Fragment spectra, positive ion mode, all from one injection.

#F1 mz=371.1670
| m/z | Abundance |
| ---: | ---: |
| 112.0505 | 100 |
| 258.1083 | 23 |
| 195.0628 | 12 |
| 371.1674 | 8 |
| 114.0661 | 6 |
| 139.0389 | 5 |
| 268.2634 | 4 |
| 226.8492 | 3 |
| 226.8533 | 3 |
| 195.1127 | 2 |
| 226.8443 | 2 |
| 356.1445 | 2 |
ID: By mass alone: 139.0389 C7H7O3+, 114.0661 C4H8N3O+, 112.0505 C4H6N3O+. Ranked ion formulas (unconfirmed): C14H23N6O6+ (79% of fragment height). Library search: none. Collision energy 30.

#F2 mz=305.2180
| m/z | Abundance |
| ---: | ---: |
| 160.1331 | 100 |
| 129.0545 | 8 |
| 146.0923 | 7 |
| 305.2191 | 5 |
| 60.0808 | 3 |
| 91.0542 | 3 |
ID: Ranked ion formulas (unconfirmed): C13H29N4O4+ (88% of fragment height). The first would be C13H28N4O4 as [M+H]+. If C13H29N4O4+: fragments: 160.1331 C8H18NO2+, 146.0923 C5H12N3O2+, 129.0545 C6H9O3+. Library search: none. Collision energy 30.

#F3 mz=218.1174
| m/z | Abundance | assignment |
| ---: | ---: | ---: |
| 218.1173 | 100 | C13H16NO2+ precursor |
| 121.0647 | 52 | C8H9O+ (C5H7NO lost) |
| 200.1069 | 31 | C13H14NO+ (H2O lost) |
| 201.0215 | 25 |  |
| 172.0756 | 16 | C11H10NO+ (C2H6O lost) |
| 175.0992 | 11 | C11H13NO+• |
| 174.0913 | 11 | C11H12NO+ (C2H4O lost) |
| 176.0706 | 11 | C10H10NO2+ (C3H6 lost) |
| 200.0706 | 10 |  |
| 185.0833 | 9 | C12H11NO+• |
| 160.0757 | 9 | C10H10NO+ (C3H6O lost) |
| 176.1069 | 9 | C11H14NO+ (C2H2O lost) |
| 188.1071 | 7 | C12H14NO+ (CH2O lost) |
| 169.0886 | 5 |  |
ID: C13H16NO2+; most likely C13H15NO2 as [M+H]+. No structure assigned. (p = 0.80). Collision energy 30.

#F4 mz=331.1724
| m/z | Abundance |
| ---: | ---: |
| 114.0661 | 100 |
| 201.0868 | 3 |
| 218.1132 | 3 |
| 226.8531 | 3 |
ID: By mass alone: 114.0661 C4H8N3O+. Ranked ion formulas (unconfirmed): C12H23N6O5+ (90% of fragment height). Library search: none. Collision energy 30.

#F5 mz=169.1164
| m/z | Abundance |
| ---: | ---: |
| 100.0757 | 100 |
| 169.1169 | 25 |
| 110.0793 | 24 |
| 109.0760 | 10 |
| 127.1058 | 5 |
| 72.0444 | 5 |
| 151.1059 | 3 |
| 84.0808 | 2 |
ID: C8H14N3O+; most likely C8H13N3O as [M+H]+. No structure assigned. The selected precursor is its M+1 isotope peak. (p = 0.92). Collision energy 30.

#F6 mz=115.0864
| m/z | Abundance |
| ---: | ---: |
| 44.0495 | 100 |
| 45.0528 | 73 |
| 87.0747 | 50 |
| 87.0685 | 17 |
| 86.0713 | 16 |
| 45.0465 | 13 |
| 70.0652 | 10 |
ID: Composition C5H11N2O+; not identified further. May be an in-source fragment. Collision energy 30.

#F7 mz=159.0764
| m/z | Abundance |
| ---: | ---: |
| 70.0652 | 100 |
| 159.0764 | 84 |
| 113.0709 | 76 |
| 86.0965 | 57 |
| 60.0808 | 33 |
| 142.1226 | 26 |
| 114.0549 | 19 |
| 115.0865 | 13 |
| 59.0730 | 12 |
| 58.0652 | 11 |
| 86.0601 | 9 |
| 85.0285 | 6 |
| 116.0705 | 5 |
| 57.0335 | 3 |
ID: Neutral losses: CO2 to 115.0865, CH3NO to 114.0549, CH2O2 to 113.0709. By mass alone: 115.0865 C5H11N2O+, 114.0549 C5H8NO2+, 113.0709 C5H9N2O+, 86.0601 C4H8NO+, 85.0285 C4H5O2+, 70.0652 C4H8N+, 60.0808 C3H10N+, 58.0652 C3H8N+. Commonly read as 70.0652 (proline immonium), though other structures fit. No confident formula. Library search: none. Collision energy 30.

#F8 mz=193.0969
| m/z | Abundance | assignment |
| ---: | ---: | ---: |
| 193.0972 | 100 | C10H13N2O2+ precursor |
| 134.0601 | 9 | C8H8NO+ (C2H5NO lost) |
| 80.0496 | 9 | C5H6N+ (C5H7NO2 lost) |
| 162.0915 | 5 |  |
| 96.0445 | 4 | C5H6NO+ (C5H7NO lost) |
| 136.0757 | 3 | C8H10NO+ (C2H3NO lost) |
| 147.0916 | 2 | C9H11N2+ (CH2O2 lost) |
| 162.0549 | 2 | C9H8NO2+ (CH5N lost) |
| 105.0701 | 2 | C8H9+ (C2H4N2O2 lost) |
| 98.0601 | 2 | C5H8NO+ (C5H5NO lost) |
| 133.1011 | 2 |  |
| 118.0654 | 2 | C8H8N+ (C2H5NO2 lost) |
| 84.0808 | 2 | C5H10N+ (C5H3NO2 lost) |
| 149.0706 | 2 | C8H9N2O+ (C2H4O lost) |
ID: Ion formula probably C10H13N2O2+. The call may need more than this one scan. (p = 0.83). Collision energy 30.
